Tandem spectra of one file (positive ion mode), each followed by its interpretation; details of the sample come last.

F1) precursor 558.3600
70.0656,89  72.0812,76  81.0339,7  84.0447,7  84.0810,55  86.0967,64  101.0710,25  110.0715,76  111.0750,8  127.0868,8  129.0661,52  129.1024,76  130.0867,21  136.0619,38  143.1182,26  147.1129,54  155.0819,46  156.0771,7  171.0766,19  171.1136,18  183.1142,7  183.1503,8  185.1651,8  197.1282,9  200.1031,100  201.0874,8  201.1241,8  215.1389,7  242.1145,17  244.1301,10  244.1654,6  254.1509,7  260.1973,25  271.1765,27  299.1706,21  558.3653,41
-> [M+H]+ of C25H47N7O7; a weak lead is CC(C)CC(NC(=O)C(N)CCC(N)=O)C(=O)NC(C)C(=O)NC(C(=O)NC(CCCCN)C(=O)O)C(C)C or something close to it. (p = 0.51). It comes off at 0.6 min.

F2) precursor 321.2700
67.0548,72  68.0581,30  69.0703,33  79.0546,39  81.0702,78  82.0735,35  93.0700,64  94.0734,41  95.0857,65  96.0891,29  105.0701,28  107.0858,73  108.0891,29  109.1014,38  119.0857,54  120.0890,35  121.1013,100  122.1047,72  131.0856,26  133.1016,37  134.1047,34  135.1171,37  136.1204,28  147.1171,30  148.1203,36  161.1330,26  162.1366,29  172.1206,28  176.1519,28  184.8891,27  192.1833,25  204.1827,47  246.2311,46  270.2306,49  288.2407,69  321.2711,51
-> Tentatively the lipid FA 20:3;O methyl ester (C21H36O3, [M+H-H2O]+). The selected precursor is its M+2 isotope peak. (p = 0.59). It comes off at 8.7 min.

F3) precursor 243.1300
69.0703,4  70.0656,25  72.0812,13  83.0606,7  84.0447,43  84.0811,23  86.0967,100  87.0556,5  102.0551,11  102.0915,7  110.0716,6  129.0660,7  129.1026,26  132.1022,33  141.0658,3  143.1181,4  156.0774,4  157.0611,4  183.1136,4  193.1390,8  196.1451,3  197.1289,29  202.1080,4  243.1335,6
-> Small ions: 132.1022 C6H14NO2+, 102.0915 C5H12NO+, 102.0551 C4H8NO2+, 87.0556 C3H7N2O+, 86.0967 C5H12N+, 84.0811 C5H10N+, 72.0812 C4H10N+. Commonly read as 86.0967 (leucine or isoleucine immonium), 84.0811 (lysine or pipecolate immonium), though other structures fit. It comes off at 0.8 min.

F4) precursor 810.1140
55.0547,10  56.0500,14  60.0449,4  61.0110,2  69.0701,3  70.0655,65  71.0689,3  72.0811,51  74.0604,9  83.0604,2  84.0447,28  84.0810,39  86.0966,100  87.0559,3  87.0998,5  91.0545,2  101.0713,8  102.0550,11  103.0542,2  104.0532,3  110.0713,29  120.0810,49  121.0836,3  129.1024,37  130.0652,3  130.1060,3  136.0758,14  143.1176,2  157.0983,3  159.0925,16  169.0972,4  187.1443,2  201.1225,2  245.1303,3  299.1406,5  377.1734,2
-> Small ions: 159.0925 C10H11N2+, 120.0810 C8H10N+, 110.0713 C5H8N3+, 86.0966 C5H12N+, 84.0810 C5H10N+, 84.0447 C4H6NO+, 72.0811 C4H10N+, 70.0655 C4H8N+. Commonly read as 159.0925 (tryptophan immonium), 120.0810 (phenylalanine immonium), 110.0713 (histidine immonium), though other structures fit. It comes off at 4.7 min.

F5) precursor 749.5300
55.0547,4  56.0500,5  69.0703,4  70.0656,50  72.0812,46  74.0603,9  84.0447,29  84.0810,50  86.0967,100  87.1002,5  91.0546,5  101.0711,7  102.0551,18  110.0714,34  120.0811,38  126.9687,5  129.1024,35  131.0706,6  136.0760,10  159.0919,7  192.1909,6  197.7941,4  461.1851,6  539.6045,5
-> Small ions: 120.0811 C8H10N+, 110.0714 C5H8N3+, 102.0551 C4H8NO2+, 86.0967 C5H12N+, 84.0810 C5H10N+, 84.0447 C4H6NO+, 72.0812 C4H10N+, 70.0656 C4H8N+. Commonly read as 120.0811 (phenylalanine immonium), 110.0714 (histidine immonium), 86.0967 (leucine or isoleucine immonium), though other structures fit. It comes off at 5.0 min.

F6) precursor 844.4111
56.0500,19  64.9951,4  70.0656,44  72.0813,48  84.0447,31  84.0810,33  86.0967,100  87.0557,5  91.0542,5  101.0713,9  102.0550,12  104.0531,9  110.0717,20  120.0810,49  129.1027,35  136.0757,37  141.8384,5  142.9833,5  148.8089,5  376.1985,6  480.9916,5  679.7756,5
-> Small ions: 136.0757 C8H10NO+, 120.0810 C8H10N+, 110.0717 C5H8N3+, 86.0967 C5H12N+, 84.0810 C5H10N+, 84.0447 C4H6NO+, 72.0813 C4H10N+, 70.0656 C4H8N+. Commonly read as 136.0757 (tyrosine immonium), 120.0810 (phenylalanine immonium), 110.0717 (histidine immonium), though other structures fit. It comes off at 5.4 min.

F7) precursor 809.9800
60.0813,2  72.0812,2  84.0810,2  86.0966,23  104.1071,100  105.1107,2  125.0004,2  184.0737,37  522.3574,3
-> Small ions: 104.1071 C5H14NO+, 86.0966 C5H12N+. Commonly read as 104.1071 (choline), though other structures fit. It comes off at 6.4 min.

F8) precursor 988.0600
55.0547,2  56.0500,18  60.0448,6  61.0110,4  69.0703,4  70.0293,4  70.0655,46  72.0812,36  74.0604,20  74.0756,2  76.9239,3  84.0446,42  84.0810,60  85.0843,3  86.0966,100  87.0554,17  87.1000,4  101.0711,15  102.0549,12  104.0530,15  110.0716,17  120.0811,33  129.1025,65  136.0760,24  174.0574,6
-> Small ions: 136.0760 C8H10NO+, 120.0811 C8H10N+, 86.0966 C5H12N+, 84.0810 C5H10N+, 84.0446 C4H6NO+, 74.0604 C3H8NO+, 72.0812 C4H10N+, 70.0655 C4H8N+. Commonly read as 136.0760 (tyrosine immonium), 120.0811 (phenylalanine immonium), 86.0966 (leucine or isoleucine immonium), though other structures fit. It comes off at 4.3 min.

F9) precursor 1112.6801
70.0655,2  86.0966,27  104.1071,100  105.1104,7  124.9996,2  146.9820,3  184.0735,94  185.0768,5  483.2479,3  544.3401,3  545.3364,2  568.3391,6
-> Small ions: 104.1071 C5H14NO+, 86.0966 C5H12N+. Commonly read as 104.1071 (choline), though other structures fit. It comes off at 6.0 min.

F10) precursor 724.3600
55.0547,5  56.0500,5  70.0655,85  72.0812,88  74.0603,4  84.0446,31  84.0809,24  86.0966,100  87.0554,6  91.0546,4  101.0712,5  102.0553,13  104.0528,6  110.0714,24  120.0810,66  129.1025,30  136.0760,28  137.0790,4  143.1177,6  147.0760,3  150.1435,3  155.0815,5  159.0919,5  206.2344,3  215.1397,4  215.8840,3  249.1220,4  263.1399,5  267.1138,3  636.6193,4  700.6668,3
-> Formula candidates: C42H50N3O8+ 0.09. Small ions: 136.0760 C8H10NO+, 120.0810 C8H10N+, 110.0714 C5H8N3+, 86.0966 C5H12N+, 84.0809 C5H10N+, 84.0446 C4H6NO+, 72.0812 C4H10N+, 70.0655 C4H8N+. Commonly read as 136.0760 (tyrosine immonium), 120.0810 (phenylalanine immonium), 110.0714 (histidine immonium), though other structures fit. It comes off at 4.0 min.

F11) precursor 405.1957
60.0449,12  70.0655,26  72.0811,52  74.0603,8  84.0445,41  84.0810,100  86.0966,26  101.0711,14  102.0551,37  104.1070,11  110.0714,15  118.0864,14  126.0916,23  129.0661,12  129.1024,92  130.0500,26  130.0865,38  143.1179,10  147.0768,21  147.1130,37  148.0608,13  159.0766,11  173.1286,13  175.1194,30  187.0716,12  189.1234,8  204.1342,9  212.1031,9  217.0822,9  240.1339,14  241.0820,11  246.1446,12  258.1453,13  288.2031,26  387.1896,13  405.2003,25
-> Ion C16H29N4O8+, likely [M+H]+ of C16H28N4O8; structure open. (p = 0.85). It comes off at 0.3 min.

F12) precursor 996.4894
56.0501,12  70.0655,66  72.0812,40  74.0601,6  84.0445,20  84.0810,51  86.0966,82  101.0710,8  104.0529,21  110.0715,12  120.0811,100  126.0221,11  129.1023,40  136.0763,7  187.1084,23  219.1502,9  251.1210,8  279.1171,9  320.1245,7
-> Small ions: 120.0811 C8H10N+, 110.0715 C5H8N3+, 86.0966 C5H12N+, 84.0810 C5H10N+, 84.0445 C4H6NO+, 72.0812 C4H10N+, 70.0655 C4H8N+, 56.0501 C3H6N+. Commonly read as 120.0811 (phenylalanine immonium), 86.0966 (leucine or isoleucine immonium), 84.0810 (lysine or pipecolate immonium), though other structures fit. It comes off at 4.0 min.

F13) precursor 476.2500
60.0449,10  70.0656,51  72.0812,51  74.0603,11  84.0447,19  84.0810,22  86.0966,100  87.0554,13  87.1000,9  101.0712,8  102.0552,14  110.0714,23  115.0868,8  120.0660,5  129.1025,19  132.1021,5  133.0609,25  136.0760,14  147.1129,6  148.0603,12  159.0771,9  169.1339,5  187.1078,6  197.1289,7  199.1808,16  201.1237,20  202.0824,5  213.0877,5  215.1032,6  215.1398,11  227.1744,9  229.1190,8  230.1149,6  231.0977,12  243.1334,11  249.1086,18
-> Tentative composition C23H34N5O6+. The call may need more than this one scan. (p = 0.56). It comes off at 2.0 min.
Candidates for C23H33N5O6 [M+H]+, with the chance of each: CC(C)C(NC(=O)CNC(=O)C1CCCN1C(=O)C(N)Cc1ccccc1)C(=O)NCC(=O)O 0.40; not listed 0.60

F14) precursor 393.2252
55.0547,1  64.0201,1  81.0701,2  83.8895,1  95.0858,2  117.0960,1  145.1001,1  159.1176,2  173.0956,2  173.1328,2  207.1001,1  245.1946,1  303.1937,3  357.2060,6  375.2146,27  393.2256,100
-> [M+Na]+ of C20H34O6; a weak lead is TXB2, CCCCCC(O)C=CC1OC(O)CC(O)C1CC=CCCCC(=O)O or something close to it. (p = 0.58). It comes off at 4.5 min.
Candidates for C20H34O6 [M+Na]+, with the chance of each: TXB2, CCCCCC(O)C=CC1OC(O)CC(O)C1CC=CCCCC(=O)O 0.50; 6-keto-PGF1a, CCCCCC(O)C=CC1C(O)CC(O)C1CC(=O)CCCCC(=O)O 0.08; not listed 0.42

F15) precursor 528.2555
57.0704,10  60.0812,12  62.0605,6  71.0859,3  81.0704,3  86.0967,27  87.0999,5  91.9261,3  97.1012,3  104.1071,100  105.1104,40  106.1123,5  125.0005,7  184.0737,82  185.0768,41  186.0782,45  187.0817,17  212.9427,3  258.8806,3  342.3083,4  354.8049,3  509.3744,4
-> Small ions: 104.1071 C5H14NO+, 86.0967 C5H12N+, 62.0605 C2H8NO+, 60.0812 C3H10N+, 57.0704 C4H9+. Commonly read as 104.1071 (choline), though other structures fit. It comes off at 6.8 min.

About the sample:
Organism or sample type: Mus musculus
Instrument: Q Exactive
Study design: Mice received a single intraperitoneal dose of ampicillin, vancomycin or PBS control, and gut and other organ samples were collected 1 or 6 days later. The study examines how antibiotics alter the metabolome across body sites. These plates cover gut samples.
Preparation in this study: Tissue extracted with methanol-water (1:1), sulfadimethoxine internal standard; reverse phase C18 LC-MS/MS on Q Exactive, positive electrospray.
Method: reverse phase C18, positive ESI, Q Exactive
Extract: methanol-water (1:1)
Project: ABX 3D Mouse Plates 1-16
